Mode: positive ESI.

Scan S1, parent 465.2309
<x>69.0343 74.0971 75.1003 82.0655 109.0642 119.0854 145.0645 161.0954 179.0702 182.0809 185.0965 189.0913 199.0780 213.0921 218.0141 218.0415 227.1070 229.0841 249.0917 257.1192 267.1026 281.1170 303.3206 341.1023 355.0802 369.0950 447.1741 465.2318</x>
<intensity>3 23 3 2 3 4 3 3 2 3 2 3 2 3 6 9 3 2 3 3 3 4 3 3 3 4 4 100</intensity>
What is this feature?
Ion formula probably C19H38NaO11+. This ion alone may not settle the call. It comes off at 3.8 min.

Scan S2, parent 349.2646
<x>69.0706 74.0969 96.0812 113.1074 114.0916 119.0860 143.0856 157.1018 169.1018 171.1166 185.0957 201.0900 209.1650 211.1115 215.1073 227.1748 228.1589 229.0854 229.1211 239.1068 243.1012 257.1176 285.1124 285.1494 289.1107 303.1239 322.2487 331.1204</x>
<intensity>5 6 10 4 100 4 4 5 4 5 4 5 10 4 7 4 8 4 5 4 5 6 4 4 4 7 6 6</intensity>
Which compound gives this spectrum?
Low-mass fragments fit 114.0916 C6H12NO+, 96.0812 C6H10N+, 74.0969 C4H12N+. Formula: undetermined. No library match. It comes off at 3.8 min.

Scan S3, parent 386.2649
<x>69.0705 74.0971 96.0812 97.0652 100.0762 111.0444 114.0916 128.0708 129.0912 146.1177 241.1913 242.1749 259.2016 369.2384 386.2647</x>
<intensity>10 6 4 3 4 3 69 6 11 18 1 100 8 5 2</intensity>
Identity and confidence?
C19H36N3O5+; most likely C19H35N3O5 as [M+H]+. No structure assigned. Likely class: Fatty Acyls. It comes off at 4.2 min.
Assigned peaks: 386.2647: precursor; 259.2016: C13H27N2O3+; 242.1749: C13H24NO3+; 146.1177: C7H16NO2+; 129.0912: C7H13O2+; 128.0708: C6H10NO2+; 114.0916: C6H12NO+; 100.0762: C5H10NO+; 74.0971: C4H12N+; 69.0705: C5H9+
Candidates for C19H35N3O5 [M+H]+, with the chance of each: COC(=O)CCCCCNC(=O)CCCCCNC(=O)CCCCC(N)=O (in silico), p=11%; not listed, p=89%

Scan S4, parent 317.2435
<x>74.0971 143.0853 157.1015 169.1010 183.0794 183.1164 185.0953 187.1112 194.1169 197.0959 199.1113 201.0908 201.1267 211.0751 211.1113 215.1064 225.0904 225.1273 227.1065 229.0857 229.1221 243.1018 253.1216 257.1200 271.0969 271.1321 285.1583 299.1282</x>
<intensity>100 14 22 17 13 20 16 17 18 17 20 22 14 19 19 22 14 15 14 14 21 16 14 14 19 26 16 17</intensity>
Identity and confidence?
Low-mass fragments fit 74.0971 C4H12N+. Formula: undetermined. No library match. It comes off at 3.8 min.

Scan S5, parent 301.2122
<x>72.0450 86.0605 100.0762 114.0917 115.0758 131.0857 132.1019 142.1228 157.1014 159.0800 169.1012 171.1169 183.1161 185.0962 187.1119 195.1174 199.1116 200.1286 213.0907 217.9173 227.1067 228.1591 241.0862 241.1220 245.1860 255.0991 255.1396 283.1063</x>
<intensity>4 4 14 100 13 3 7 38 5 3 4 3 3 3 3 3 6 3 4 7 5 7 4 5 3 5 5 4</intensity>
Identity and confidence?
C15H29N2O4+; most likely C15H28N2O4 as [M+H]+. No structure assigned. It comes off at 4.1 min.
Assigned peaks: 228.1591: C12H22NO3+; 157.1014: C12H13+; 142.1228: C8H16NO+; 132.1019: C6H14NO2+; 115.0758: C6H11O2+; 114.0917: C6H12NO+; 100.0762: C5H10NO+

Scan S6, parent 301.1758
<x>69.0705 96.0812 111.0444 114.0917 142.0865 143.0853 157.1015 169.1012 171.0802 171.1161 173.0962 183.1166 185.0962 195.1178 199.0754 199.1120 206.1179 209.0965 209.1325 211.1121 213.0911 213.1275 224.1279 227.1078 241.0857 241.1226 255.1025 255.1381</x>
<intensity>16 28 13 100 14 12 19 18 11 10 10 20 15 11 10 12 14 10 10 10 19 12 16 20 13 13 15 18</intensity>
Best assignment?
Ion formula probably C14H25N2O5+. This ion alone may not settle the call. It comes off at 4.1 min.
Assigned peaks: 224.1279: C12H18NO3+; 206.1179: C12H16NO2+; 185.0962: C13H13O+; 173.0962: C12H13O+; 171.0802: C12H11O+; 169.1012: C13H13+; 157.1015: C12H13+; 143.0853: C11H11+; 142.0865: C7H12NO2+; 114.0917: C6H12NO+; 111.0444: C6H7O2+; 96.0812: C6H10N+; 69.0705: C5H9+

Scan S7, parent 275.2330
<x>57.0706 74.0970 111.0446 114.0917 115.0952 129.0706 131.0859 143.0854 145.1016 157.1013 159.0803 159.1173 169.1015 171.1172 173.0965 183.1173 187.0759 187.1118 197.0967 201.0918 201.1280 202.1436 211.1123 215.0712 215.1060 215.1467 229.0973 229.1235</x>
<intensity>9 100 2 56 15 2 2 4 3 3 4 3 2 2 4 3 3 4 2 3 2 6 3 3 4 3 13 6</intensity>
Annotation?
[M+NH4]+ of C14H27NO3; a weak lead is 6-(octanoylamino)hexanoic acid, CCCCCCCC(=O)NCCCCCC(=O)O or something close to it. It comes off at 4.0 min.
Assigned peaks: 202.1436: C10H20NO3+; 114.0917: C6H12NO+; 74.0970: C4H12N+; 57.0706: C4H9+
Candidates for C14H27NO3 [M+NH4]+, with the chance of each: 6-(octanoylamino)hexanoic acid, CCCCCCCC(=O)NCCCCCC(=O)O, p=18%; 7-(heptylamino)-7-oxoheptanoic acid, CCCCCCCNC(=O)CCCCCC(=O)O, p=4%; not listed, p=78%

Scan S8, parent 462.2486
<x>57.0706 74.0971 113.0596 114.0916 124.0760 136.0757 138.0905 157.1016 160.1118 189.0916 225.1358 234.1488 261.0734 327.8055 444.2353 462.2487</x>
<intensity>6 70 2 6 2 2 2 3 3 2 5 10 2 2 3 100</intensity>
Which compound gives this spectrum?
Low-mass fragments fit 114.0916 C6H12NO+, 74.0971 C4H12N+. Formula: undetermined. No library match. It comes off at 3.9 min.

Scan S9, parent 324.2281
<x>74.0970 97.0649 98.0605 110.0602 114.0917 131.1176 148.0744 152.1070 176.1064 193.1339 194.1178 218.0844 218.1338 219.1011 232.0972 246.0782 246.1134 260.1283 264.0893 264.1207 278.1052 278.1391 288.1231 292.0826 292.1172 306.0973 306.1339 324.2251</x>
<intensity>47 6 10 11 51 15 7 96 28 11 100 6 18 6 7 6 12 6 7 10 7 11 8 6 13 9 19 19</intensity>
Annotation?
C17H30N3O3+; most likely C17H29N3O3 as [M+H]+. No structure assigned. It comes off at 4.1 min.
Assigned peaks: 194.1178: C11H16NO2+; 193.1339: C11H17N2O+; 152.1070: C9H14NO+; 131.1176: C6H15N2O+; 114.0917: C6H12NO+; 110.0602: C6H8NO+; 98.0605: C5H8NO+; 97.0649: C6H9O+; 74.0970: C4H12N+

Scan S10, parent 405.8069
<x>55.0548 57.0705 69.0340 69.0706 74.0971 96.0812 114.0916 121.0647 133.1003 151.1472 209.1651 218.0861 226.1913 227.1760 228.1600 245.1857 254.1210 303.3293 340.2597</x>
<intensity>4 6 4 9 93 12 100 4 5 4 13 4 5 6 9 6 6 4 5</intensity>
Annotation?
Low-mass fragments fit 114.0916 C6H12NO+, 96.0812 C6H10N+, 74.0971 C4H12N+, 57.0705 C4H9+. Formula: undetermined. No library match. It comes off at 4.1 min.

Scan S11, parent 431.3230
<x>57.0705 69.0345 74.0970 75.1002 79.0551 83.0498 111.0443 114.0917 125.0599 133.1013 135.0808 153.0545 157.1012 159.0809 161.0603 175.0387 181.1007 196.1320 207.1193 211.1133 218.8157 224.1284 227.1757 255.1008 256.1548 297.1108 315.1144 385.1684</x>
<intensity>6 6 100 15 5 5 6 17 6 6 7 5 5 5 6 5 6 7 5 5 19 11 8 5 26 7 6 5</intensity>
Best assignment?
Low-mass fragments fit 157.1012 C12H13+, 135.0808 C9H11O+, 133.1013 C10H13+, 125.0599 C7H9O2+, 114.0917 C6H12NO+, 111.0443 C6H7O2+, 74.0970 C4H12N+, 57.0705 C4H9+. Tentative formulas, best first: C21H43N4O5+, score 0.25. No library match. It comes off at 3.9 min.

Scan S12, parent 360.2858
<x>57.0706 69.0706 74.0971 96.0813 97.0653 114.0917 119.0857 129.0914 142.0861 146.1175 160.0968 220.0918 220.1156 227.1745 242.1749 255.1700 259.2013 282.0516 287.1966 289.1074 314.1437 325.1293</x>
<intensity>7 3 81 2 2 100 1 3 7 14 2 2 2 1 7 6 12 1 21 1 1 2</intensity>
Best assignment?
Low-mass fragments fit 146.1175 C7H16NO2+, 114.0917 C6H12NO+, 74.0971 C4H12N+. Tentative formulas, best first: C18H38N3O4+, score 0.46. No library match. It comes off at 4.1 min.

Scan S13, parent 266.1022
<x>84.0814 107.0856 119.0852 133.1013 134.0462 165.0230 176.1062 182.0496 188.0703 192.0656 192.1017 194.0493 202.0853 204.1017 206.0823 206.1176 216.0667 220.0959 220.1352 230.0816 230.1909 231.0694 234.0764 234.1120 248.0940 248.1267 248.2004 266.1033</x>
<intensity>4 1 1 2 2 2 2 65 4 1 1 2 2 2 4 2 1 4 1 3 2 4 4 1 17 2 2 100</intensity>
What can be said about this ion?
Ion formula probably C13H16NO5+. The call may need more than this one scan. It comes off at 3.9 min.

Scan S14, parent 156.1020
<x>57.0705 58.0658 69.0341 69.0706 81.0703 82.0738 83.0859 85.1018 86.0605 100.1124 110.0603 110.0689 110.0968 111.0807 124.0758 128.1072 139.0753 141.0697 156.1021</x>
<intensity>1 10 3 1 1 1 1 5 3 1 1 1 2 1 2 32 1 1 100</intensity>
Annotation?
C8H14NO2+; most likely C8H13NO2 as [M+H]+. No structure assigned. It comes off at 3.8 min.
Assigned peaks: 156.1021: precursor; 128.1072: C7H14NO+; 124.0758: C7H10NO+; 111.0807: C7H11O+; 110.0968: C7H12N+; 86.0605: C4H8NO+; 85.1018: C6H13+; 69.0341: C4H5O+; 58.0658: C3H8N+
Candidates for C8H13NO2 [M+H]+, with the chance of each: 3,3,4,4-tetramethylpyrrolidine-2,5-dione, CC1(C)C(=O)NC(=O)C1(C)C, p=12%; 3-methyl-4-propan-2-ylpyrrolidine-2,5-dione, CC(C)C1C(=O)NC(=O)C1C, p=3%; not listed, p=85%

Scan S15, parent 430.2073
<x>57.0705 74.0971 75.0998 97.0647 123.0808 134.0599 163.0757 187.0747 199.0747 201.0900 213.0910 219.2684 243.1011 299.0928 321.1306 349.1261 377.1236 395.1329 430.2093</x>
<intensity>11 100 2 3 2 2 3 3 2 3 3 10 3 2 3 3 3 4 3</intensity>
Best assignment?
Low-mass fragments fit 74.0971 C4H12N+, 57.0705 C4H9+. Formula: undetermined. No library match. It comes off at 4.0 min.

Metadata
Source given for the study: environmental samples
Mass spectrometer: Q Exactive
Preparation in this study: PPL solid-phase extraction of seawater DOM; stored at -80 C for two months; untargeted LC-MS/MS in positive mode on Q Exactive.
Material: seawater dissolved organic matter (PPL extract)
Method: LC-MS/MS positive mode, Q Exactive
Setting: CTD cast seawater
Project: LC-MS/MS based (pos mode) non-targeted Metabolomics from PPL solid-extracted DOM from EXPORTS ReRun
